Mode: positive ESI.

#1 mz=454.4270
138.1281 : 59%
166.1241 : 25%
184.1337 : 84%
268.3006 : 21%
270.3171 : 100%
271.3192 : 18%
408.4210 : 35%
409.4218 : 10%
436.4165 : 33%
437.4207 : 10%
[M+H]+ of C28H55NO3; a weak lead is 10-(octadecylamino)-10-oxodecanoic acid, CCCCCCCCCCCCCCCCCCNC(=O)CCCCCCCCC(=O)O or something close to it. Confidence 0.69. tR 554 s.
Peaks:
  138.1281 C9H16N+
  166.1241 C10H16NO+
  184.1337 C10H18NO2+
  268.3006 C18H38N+
  270.3171 C18H40N+
  408.4210 C27H54NO+ loss of CH2O2
  436.4165 C28H54NO2+ loss of H2O
Structure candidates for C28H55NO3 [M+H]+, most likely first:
  10-(octadecylamino)-10-oxodecanoic acid, CCCCCCCCCCCCCCCCCCNC(=O)CCCCCCCCC(=O)O, p=69%
  none of these, p=31%

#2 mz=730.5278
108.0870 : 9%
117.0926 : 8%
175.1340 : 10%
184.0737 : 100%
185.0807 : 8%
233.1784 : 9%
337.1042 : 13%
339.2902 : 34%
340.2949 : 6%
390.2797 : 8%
Formula candidates: C43H72NO8+ (score 0.24, explains 85%). tR 564 s.

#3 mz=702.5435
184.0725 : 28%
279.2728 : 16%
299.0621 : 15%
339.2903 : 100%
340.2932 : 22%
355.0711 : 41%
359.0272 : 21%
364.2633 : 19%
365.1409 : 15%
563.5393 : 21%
Ion formula C39H77NO7P+; adduct and structure open. tR 570 s.

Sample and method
MS platform: maXis
Study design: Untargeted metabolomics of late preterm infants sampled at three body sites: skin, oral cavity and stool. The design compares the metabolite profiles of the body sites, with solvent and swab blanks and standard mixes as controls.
Run type: blank
Method: C18 RP-UPLC maXis Impact positive mode
